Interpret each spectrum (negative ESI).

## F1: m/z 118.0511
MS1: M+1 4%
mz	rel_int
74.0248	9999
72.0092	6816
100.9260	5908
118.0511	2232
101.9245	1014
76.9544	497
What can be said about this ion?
Likely threonine, CC(O)C(N)C(=O)O (C4H9NO3, [M-H]-). Estimated probability 0.90. tR 8.8 min. CE 57.
Annotated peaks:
72.0092 = C2H2NO2- (loss of C2H6O)
74.0248 = C2H4NO2- glycinate
118.0511 = precursor
Candidates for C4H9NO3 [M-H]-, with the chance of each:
threonine, CC(O)C(N)C(=O)O: 0.90
2,3-dihydroxybutanamide, CC(O)C(O)C(N)=O: 0.04
not listed: 0.06

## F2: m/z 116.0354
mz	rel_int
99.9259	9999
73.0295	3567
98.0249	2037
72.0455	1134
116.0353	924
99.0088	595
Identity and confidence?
Composition C4H6NO3-; not identified further. The spectrum may be mixed. tR 8.8 min. CE 57.

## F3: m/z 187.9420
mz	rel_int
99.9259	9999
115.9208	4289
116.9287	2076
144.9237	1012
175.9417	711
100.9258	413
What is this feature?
Reads as inorganic or metal-containing ion. Estimated probability 0.80. tR 8.8 min. CE 57.

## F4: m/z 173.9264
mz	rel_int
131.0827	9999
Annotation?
Reads as metal adduct ion. This scan alone may not settle the call. Estimated probability 0.84. The spectrum may be mixed. tR 8.8 min. CE 57.

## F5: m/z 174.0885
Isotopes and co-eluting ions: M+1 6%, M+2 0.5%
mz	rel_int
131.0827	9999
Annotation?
Likely Citrulline, NC(=O)NCCCC(N)C(=O)O (C6H13N3O3, [M-H]-). Class: Carboxylic acids and derivatives. This scan alone may not settle the call. Estimated probability 0.79. tR 8.9 min. CE 57.
Annotated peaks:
131.0827 = C5H11N2O2- (loss of HNCO)
Candidates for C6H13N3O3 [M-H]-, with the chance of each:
Citrulline, NC(=O)NCCCC(N)C(=O)O: 0.79
not listed: 0.21

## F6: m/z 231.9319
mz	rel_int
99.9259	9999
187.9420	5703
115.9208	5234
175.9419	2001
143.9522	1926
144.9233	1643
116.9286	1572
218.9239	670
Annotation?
Reads as inorganic or metal-containing ion. Estimated probability 0.80. tR 8.9 min. CE 57.

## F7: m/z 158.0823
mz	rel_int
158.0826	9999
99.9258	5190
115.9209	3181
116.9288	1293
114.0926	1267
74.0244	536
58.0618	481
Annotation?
Reads as inorganic or metal-containing ion. Estimated probability 0.80. tR 8.9 min. CE 57.

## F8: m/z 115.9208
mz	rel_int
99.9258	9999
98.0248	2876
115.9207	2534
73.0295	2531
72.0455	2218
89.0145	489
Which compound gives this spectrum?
Unknown. tR 8.9 min. CE 57.

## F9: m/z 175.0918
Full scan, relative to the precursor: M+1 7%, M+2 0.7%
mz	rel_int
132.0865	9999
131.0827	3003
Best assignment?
Best ion formula, uncertain: C6H12N3O3-. The selected precursor is its M+1 isotope peak. tR 8.9 min. CE 57.

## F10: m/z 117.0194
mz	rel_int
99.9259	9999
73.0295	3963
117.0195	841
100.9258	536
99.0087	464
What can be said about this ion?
Likely Succinic acid, O=C(O)CCC(=O)O (C4H6O4, [M-H]-). The spectrum may be mixed. tR 8.9 min. CE 57.

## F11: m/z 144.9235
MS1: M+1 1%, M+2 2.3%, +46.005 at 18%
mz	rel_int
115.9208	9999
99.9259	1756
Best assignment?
Reads as inorganic or metal-containing ion. Estimated probability 0.65. tR 8.9 min. CE 57.

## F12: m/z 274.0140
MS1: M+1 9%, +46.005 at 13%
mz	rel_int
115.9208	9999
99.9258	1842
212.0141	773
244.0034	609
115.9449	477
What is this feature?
Reads as inorganic or metal-containing ion. Estimated probability 0.80. tR 8.9 min. CE 57.

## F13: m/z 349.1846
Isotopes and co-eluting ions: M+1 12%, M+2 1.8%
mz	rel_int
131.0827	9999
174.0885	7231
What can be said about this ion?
Best ion formula, uncertain: C12H25N6O6-. Class: Carboxylic acids and derivatives. Estimated probability 0.89. tR 8.9 min. CE 57.
Annotated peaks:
131.0827 = C5H11N2O2-
174.0885 = C6H12N3O3-

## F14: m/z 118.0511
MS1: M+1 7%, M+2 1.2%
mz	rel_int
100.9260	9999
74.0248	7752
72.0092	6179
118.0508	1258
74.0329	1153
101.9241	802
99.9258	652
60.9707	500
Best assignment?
Composition C4H8NO3-; not identified further. Estimated probability 1.00. tR 8.9 min. CE 57.
Annotated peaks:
72.0092 = C2H2NO2- (loss of C2H6O)
74.0248 = C2H4NO2- (loss of C2H4O)
118.0508 = precursor

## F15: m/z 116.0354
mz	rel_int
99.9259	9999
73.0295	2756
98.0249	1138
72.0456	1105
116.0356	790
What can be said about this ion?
Composition C4H6NO3-; not identified further. Much of the strong signal is not assigned to this ion. The spectrum may be mixed. tR 8.9 min. CE 57.

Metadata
Source given for the study: Eggerthella lenta
Acquired on: Thermo Q Exactive HF hybrid Orbitrap
This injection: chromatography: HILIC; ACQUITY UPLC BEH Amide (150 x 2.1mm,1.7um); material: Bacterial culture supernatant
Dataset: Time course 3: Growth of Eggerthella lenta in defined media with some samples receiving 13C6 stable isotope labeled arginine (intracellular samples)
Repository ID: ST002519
